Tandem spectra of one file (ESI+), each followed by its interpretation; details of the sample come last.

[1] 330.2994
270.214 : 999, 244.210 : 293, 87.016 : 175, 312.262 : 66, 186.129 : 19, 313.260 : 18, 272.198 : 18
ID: Tentative composition C19H40NO3+. Some main peaks are unassigned, so the spectrum may be mixed. Retention 521 s.

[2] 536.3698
198.089 : 999 C6H17NO4P+, 536.370 : 464 C27H55NO7P+ precursor, 104.107 : 210 C5H14NO+, 339.289 : 118 C21H39O3+, 184.073 : 41 C5H15NO4P+, 139.015 : 36
ID: Likely the lipid LPC 19:1 or its isomer PC O-19:1 (C27H54NO7P, [M+H]+). (p = 0.83). Retention 521 s.

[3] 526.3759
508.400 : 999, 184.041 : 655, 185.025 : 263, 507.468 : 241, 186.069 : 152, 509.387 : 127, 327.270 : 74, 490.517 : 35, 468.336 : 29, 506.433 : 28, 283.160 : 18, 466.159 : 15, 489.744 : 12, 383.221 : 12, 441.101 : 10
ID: Tentative composition C26H55NO7P+. What was isolated is the M+2 isotope of that ion. Retention 524 s.

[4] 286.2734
268.263 : 999 C17H34NO+ (H2O lost), 286.274 : 912 C17H36NO2+ precursor
ID: Ion C17H36NO2+, likely [M+H]+ of C17H35NO2; structure open. A better scan would help confirm this. (p = 0.84). Retention 527 s.

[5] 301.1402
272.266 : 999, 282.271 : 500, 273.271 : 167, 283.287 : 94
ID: Tentative composition C16H22NaO4+. Some main peaks are unassigned, so the spectrum may be mixed. Retention 529 s.

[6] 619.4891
619.489 : 999 C36H68NaO6+ precursor, 339.250 : 640 C18H36NaO4+, 337.235 : 31 C18H34NaO4+, 303.230 : 9, 357.248 : 9, 338.240 : 7
ID: Tentative composition C36H68NaO6+. (p = 0.51). Retention 529 s.

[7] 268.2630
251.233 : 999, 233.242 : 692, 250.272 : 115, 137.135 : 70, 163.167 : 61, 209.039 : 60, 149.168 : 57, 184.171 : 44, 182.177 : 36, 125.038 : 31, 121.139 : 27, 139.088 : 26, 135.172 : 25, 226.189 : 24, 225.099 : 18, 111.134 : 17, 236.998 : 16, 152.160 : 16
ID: Tentative composition C17H34NO+. A better scan would help confirm this. Retention 537 s.

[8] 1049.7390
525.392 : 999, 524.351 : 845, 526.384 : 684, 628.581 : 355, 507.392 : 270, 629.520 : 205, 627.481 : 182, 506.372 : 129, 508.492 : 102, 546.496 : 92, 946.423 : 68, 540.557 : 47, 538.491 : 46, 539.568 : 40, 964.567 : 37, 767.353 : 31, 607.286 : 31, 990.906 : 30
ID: Tentative composition C52H109N2O14P2+. What was isolated is the M+2 isotope of that ion. Retention 546 s.

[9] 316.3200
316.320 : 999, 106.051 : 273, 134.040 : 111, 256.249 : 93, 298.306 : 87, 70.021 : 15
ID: Tentative composition C19H42NO2+. Retention 547 s.

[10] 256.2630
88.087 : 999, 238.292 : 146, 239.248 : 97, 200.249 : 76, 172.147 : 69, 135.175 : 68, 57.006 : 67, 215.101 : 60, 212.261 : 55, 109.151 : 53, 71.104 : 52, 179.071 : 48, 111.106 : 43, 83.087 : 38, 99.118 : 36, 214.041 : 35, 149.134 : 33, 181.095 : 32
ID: Tentative composition C16H34NO+. (p = 0.66). Retention 548 s.

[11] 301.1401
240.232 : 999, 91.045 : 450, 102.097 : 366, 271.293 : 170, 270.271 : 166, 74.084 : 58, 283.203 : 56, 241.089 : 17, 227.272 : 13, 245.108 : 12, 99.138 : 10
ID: Tentative composition C16H22NaO4+. A better scan would help confirm this. Some main peaks are unassigned, so the spectrum may be mixed. Retention 552 s.

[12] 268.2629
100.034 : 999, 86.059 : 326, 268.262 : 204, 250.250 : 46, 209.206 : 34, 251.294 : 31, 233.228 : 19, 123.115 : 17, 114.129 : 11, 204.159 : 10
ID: Tentative composition C17H34NO+. A better scan would help confirm this. Some main peaks are unassigned, so the spectrum may be mixed. Retention 558 s.

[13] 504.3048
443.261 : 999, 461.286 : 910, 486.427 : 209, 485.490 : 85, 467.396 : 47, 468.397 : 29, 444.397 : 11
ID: Composition C23H48NNaO7P+; not identified further. A better scan would help confirm this. Some main peaks are unassigned, so the spectrum may be mixed. Retention 561 s.

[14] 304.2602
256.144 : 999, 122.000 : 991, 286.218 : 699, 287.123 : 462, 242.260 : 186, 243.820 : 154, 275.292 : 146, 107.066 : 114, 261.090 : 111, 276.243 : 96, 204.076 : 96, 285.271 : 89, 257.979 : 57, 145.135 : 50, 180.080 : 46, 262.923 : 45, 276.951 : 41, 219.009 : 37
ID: Composition C18H35NNaO+; not identified further. Another ion of the same compound would help confirm this. Some main peaks are unassigned, so the spectrum may be mixed. Retention 566 s.

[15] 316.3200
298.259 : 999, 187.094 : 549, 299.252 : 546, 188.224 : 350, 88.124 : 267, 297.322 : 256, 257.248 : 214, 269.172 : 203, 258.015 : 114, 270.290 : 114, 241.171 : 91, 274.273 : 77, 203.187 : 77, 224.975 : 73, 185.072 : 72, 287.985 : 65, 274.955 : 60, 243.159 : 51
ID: Tentative composition C19H42NO2+. Retention 571 s.

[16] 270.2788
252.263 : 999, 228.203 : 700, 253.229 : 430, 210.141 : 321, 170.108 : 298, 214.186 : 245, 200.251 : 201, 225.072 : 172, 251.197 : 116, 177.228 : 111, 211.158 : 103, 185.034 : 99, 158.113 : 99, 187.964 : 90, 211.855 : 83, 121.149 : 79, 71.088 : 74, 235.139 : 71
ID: Tentative composition C17H36NO+. A better scan would help confirm this. Some main peaks are unassigned, so the spectrum may be mixed. Retention 591 s.

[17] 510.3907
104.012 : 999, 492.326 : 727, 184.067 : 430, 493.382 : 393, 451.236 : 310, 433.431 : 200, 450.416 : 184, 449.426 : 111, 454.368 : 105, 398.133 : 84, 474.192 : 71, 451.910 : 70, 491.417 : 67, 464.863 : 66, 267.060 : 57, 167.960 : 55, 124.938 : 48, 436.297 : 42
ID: Tentative composition C26H57NO6P+. A better scan would help confirm this. Some main peaks are unassigned, so the spectrum may be mixed. Retention 595 s.

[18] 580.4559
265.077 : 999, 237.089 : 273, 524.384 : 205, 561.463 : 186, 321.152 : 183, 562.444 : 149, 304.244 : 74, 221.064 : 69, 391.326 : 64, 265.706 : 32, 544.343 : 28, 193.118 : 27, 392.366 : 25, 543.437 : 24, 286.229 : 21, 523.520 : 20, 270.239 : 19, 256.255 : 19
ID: Tentative composition C34H62NO6+. A better scan would help confirm this. Some main peaks are unassigned, so the spectrum may be mixed. Retention 600 s.

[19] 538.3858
198.089 : 999 C6H17NO4P+, 538.386 : 495 C27H57NO7P+ precursor, 104.107 : 192 C5H14NO+, 341.305 : 120 C21H41O3+, 139.016 : 35
ID: Ion C27H57NO7P+, likely [M+H]+ of C27H56NO7P; structure open. Likely class: Glycerophospholipids. (p = 0.87). Retention 618 s.
Chance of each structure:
- CCCCCCCCCCCCCCCCOCC(COP(=O)([O-])OCCC[N+](C)(C)C)OC(C)=O as [M+H]+, p=0.07
- CCCCCCCCCCCCCCCCOCC(COP(=O)(OC)OCC[N+](C)(C)C)OC(C)=O as [M]+, p=0.04
- CCCCCCCCCCCCCCCCCC(=O)OCC(O)COP(=O)([O-])OCCC[N+](C)(C)C as [M+H]+, p=0.04
- none of these, p=0.85

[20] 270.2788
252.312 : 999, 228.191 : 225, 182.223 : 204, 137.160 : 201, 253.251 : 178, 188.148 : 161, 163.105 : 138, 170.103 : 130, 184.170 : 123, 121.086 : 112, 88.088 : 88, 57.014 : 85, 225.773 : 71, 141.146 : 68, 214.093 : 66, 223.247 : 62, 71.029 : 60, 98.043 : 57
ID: Formula: undetermined. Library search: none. Retention 623 s.

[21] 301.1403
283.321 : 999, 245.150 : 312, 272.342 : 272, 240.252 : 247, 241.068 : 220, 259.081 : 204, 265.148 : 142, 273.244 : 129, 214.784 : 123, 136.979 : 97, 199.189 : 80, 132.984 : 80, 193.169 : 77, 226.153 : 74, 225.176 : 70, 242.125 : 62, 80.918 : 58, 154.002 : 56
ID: Tentative composition C16H22NaO4+. Retention 626 s.

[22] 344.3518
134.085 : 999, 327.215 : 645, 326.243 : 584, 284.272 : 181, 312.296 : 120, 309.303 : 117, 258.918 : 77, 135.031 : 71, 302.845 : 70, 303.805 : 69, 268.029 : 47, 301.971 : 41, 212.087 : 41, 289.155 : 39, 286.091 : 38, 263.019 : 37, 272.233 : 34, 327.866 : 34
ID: Tentative composition C21H46NO2+. A better scan would help confirm this. Some main peaks are unassigned, so the spectrum may be mixed. Retention 634 s.

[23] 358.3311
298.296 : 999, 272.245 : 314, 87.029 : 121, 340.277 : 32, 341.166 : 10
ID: Tentative composition C21H44NO3+. A better scan would help confirm this. Some main peaks are unassigned, so the spectrum may be mixed. Retention 637 s.

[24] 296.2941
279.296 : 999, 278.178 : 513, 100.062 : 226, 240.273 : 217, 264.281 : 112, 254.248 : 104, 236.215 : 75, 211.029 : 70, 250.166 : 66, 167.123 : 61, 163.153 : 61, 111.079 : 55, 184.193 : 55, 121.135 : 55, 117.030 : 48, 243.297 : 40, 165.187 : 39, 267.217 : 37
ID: Tentative composition C19H38NO+. A better scan would help confirm this. Some main peaks are unassigned, so the spectrum may be mixed. Retention 651 s.

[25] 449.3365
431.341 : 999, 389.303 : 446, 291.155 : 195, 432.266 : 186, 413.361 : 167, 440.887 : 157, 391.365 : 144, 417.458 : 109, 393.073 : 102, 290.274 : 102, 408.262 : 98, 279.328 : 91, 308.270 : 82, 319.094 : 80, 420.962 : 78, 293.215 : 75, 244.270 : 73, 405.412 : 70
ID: Tentative composition C26H45N2O4+. A better scan would help confirm this. Some main peaks are unassigned, so the spectrum may be mixed. Retention 657 s.

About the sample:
Organism: Homo sapiens
Study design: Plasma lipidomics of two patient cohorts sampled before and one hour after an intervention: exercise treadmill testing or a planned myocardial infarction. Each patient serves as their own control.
Material: plasma
Method: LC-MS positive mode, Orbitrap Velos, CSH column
Extract: modified Folch chloroform/methanol
Data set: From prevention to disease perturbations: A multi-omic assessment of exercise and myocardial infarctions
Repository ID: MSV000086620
